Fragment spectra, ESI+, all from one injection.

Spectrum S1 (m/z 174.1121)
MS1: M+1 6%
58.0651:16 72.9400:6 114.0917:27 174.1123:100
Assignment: C8H16NO3+; most likely C8H15NO3 as [M+H]+. No structure assigned. Retention 435 s. Energy setting: 50.
Peak assignments: 58.0651: C3H8N+; 114.0917: C6H12NO+ (C2H4O2 lost); 174.1123: C8H16NO3+ precursor
Structure candidates for C8H15NO3 [M+H]+, most likely first: 0.07 6-Acetamidohexanoic acid, CC(=O)NCCCCCC(=O)O; 0.04 4-ethylmorpholine acetate, CCN1CCOC(OC(C)=O)C1; 0.89 something else

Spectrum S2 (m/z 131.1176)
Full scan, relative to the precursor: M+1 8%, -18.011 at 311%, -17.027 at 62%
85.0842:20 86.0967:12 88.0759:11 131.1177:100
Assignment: C6H15N2O+; most likely C6H14N2O as [M+H]+. No structure assigned. Retention 433 s. Energy setting: 50.
Peak assignments: 86.0967: C5H12N+ (CH3NO lost); 88.0759: C4H10NO+ (C2H5N lost); 131.1177: C6H15N2O+ precursor
Structure candidates for C6H14N2O [M+H]+, most likely first: 0.15 2-(ethylamino)butanamide, CCNC(CC)C(N)=O; 0.06 isoleucinamide, CCC(C)C(N)C(N)=O; 0.05 CC(C)CC(N)C(N)=O; 0.74 something else

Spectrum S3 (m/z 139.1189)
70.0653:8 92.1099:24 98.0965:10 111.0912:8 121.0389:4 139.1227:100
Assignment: No annotation. The spectrum may be mixed. Retention 434 s. Energy setting: 50.

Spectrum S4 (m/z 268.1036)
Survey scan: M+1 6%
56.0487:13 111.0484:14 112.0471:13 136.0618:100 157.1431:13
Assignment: Best ion formula, uncertain: C10H14N5O4+. Retention 432 s. Energy setting: 50.
Peak assignments: 56.0487: C3H6N+; 136.0618: C5H6N5+
Structure candidates for C10H13N5O4 [M+H]+, most likely first: 0.16 2-(hydroxymethyl)-5-(2-imino-1H-purin-9-yl)oxolane-3,4-diol, N=c1nc2c(c[nH]1)ncn2C1OC(CO)C(O)C1O; 0.04 Adenosine, Nc1ncnc2c1ncn2C1OC(CO)C(O)C1O; 0.03 2-(6-aminopurin-9-yl)oxane-3,4,5-triol, Nc1ncnc2c1ncn2C1OCC(O)C(O)C1O; 0.77 something else

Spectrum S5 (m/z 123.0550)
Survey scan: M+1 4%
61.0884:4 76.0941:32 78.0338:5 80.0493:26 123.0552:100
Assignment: C6H7N2O+; most likely C6H6N2O as [M+H]+. No structure assigned. Retention 433 s. Energy setting: 50.

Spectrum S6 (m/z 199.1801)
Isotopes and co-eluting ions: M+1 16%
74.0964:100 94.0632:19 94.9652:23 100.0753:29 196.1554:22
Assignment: C11H23N2O+; most likely C11H22N2O as [M+H]+. No structure assigned. Likely class: Organic carbonic acids and derivatives. Retention 433 s. Energy setting: 50.
Peak assignments: 74.0964: C4H12N+; 100.0753: C5H10NO+ (C6H13N lost)
Structure candidates for C11H22N2O [M+H]+, most likely first: 0.44 3-cyclohexyl-1,1-diethylurea, CCN(CC)C(=O)NC1CCCCC1; 0.56 something else

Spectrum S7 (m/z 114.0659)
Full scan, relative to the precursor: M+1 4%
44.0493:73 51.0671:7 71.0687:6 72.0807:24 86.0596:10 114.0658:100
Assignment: C4H8N3O+; most likely C4H7N3O as [M+H]+. No structure assigned. Retention 436 s. Energy setting: 50.
Peak assignments: 44.0493: C2H6N+ (C2H2N2O lost); 114.0658: C4H8N3O+ precursor
Structure candidates for C4H7N3O [M+H]+, most likely first: 0.30 Creatinine, CN1CC(=O)NC1=N; 0.70 something else

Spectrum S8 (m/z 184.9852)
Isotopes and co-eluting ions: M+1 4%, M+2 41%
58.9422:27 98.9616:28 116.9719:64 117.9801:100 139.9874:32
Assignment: Likely inorganic or metal-containing ion. Retention 434 s. Energy setting: 50.

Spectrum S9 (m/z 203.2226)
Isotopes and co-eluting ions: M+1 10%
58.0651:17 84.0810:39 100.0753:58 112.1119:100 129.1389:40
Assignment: Likely Spermine, NCCCNCCCCNCCCN (C10H26N4, [M+H]+). Retention 435 s. Energy setting: 50.

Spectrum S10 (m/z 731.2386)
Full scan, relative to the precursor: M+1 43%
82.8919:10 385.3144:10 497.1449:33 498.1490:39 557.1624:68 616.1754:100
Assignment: Formula candidates: C23H45FN4O19P+ (score 0.81, explains 91%); C24H49N2O19P2+ (score 0.19, explains 91%). Retention 432 s. Energy setting: 50.

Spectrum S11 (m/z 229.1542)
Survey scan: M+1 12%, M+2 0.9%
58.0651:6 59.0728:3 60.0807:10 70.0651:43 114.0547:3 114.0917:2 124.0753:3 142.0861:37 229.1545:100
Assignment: Tentatively Tmap, CC(C(=O)N1CCCC1C(=O)[O-])[N+](C)(C)C (C11H21N2O3, [M]+). Likely class: Carboxylic acids and derivatives. Retention 432 s. Energy setting: 50.
Peak assignments: 58.0651: C3H8N+; 60.0807: C3H10N+; 70.0651: C4H8N+; 114.0547: C5H8NO2+; 114.0917: C6H12NO+; 124.0753: C7H10NO+; 142.0861: C7H12NO2+ (C4H9NO lost); 229.1545: C11H21N2O3+ precursor
Structure candidates for C11H20N2O3 [M]+, most likely first: 0.70 Tmap, CC(C(=O)N1CCCC1C(=O)[O-])[N+](C)(C)C; 0.30 something else

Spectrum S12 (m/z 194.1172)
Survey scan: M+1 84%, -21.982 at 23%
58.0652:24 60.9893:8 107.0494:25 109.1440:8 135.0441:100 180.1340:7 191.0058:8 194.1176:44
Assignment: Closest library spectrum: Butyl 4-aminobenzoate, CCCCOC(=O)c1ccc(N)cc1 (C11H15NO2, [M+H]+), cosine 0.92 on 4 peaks; too weak to name it. Precursor loses C3H9N to 135.0441. Low-mass fragments fit 107.0494 C7H7O+, 58.0652 C3H8N+. Retention 432 s. Energy setting: 50.

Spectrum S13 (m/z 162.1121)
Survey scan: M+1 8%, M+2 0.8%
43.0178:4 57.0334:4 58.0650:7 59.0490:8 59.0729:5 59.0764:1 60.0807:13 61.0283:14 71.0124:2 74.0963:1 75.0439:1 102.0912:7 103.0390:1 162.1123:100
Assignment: Tentatively (2-hydroxy-3-methoxy-3-oxopropyl)-trimethylazanium, COC(=O)C(O)C[N+](C)(C)C (C7H16NO3, [M]+). Likely class: Organonitrogen compounds. Retention 436 s. Energy setting: 50.
Peak assignments: 43.0178: C2H3O+; 57.0334: C3H5O+; 58.0650: C3H8N+; 59.0490: C3H7O+; 60.0807: C3H10N+; 61.0283: C2H5O2+; 71.0124: C3H3O2+ (C4H13NO lost); 75.0439: C3H7O2+ (C4H9NO lost); 102.0912: C5H12NO+ (C2H4O2 lost); 103.0390: C4H7O3+ (C3H9N lost); 162.1123: C7H16NO3+ precursor
Structure candidates, most likely first: 0.56 (2-hydroxy-3-methoxy-3-oxopropyl)-trimethylazanium, COC(=O)C(O)C[N+](C)(C)C as [M]+; 0.19 (2-carboxy-2-methoxyethyl)-trimethylazanium, COC(C[N+](C)(C)C)C(=O)[O-] as [M]+; 0.05 Carnitine, C[N+](C)(C)CC(O)CC(=O)O as [M]+; 0.20 something else

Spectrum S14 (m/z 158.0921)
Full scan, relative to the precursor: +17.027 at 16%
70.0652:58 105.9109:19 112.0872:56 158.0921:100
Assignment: C6H12N3O2+; most likely C6H11N3O2 as [M+H]+. No structure assigned. Likely class: Carboxylic acids and derivatives. Retention 431 s. Energy setting: 50.
Peak assignments: 70.0652: C4H8N+ (C2H4N2O2 lost); 112.0872: C5H10N3+ (CH2O2 lost); 158.0921: C6H12N3O2+ precursor
Structure candidates for C6H11N3O2 [M+H]+, most likely first: 0.13 4,6-dimethyl-1,2,5-triazepane-3,7-dione, CC1NC(C)C(O)=NN=C1O; 0.87 something else

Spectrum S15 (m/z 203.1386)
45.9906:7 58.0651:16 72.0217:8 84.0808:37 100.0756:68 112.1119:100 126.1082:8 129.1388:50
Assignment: Tentatively N-Acetylisoputreanine, CC(=O)NCCCNCCCC(=O)O (C9H18N2O3, [M+H]+). Likely class: Carboxylic acids and derivatives. The spectrum may be mixed. Retention 434 s. Energy setting: 50.
Peak assignments: 58.0651: C3H8N+; 84.0808: C5H10N+; 100.0756: C5H10NO+; 112.1119: C7H14N+ (C2H5NO3 lost); 129.1388: C7H17N2+ (C2H2O3 lost)
Structure candidates for C9H18N2O3 [M+H]+, most likely first: 0.56 N-Acetylisoputreanine, CC(=O)NCCCNCCCC(=O)O; 0.44 something else

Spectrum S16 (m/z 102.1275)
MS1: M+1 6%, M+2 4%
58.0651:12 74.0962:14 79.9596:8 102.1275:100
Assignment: C6H16N+; most likely C6H15N as [M+H]+. No structure assigned. Likely class: Organonitrogen compounds. Retention 434 s. Energy setting: 50.
Peak assignments: 58.0651: C3H8N+ (C3H8 lost); 74.0962: C4H12N+ (C2H4 lost); 102.1275: C6H16N+ precursor
Structure candidates for C6H15N [M+H]+, most likely first: 0.41 Triethylamine, CCN(CC)CC; 0.25 hexylamine, CCCCCCN; 0.04 1,3-Dimethylbutylamine, CC(C)CC(C)N; 0.30 something else

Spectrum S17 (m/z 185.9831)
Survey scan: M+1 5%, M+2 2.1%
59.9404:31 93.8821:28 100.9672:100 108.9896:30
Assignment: Likely inorganic or metal-containing ion. Retention 434 s. Energy setting: 50.

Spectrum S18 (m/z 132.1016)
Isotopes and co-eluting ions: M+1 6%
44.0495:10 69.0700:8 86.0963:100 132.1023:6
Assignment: Likely Leucine, CC(C)CC(N)C(=O)O or a close isomer (C6H13NO2, [M+H]+). Retention 433 s. Energy setting: 50.
Peak assignments: 44.0495: C2H6N+ (C4H8O2 lost); 69.0700: C5H9+ (CH5NO2 lost); 86.0963: C5H12N+ (CH2O2 lost); 132.1023: C6H14NO2+ precursor
Structure candidates for C6H13NO2 [M+H]+, most likely first: 0.83 Leucine, CC(C)CC(N)C(=O)O; 0.17 something else

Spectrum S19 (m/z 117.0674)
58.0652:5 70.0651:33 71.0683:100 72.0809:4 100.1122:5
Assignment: Low-mass fragments fit 70.0651 C4H8N+, 58.0652 C3H8N+. Possible markers: 70.0651 (proline immonium). The spectrum may be mixed. Retention 433 s. Energy setting: 50.

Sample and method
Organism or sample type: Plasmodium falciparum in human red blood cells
Acquired on: Thermo Orbitrap Exploris 240
Health: infected
Time: 12 h
Treatment: vehicle (DMSO)
Strain: PfD7-GFP
Material: red blood cells
Run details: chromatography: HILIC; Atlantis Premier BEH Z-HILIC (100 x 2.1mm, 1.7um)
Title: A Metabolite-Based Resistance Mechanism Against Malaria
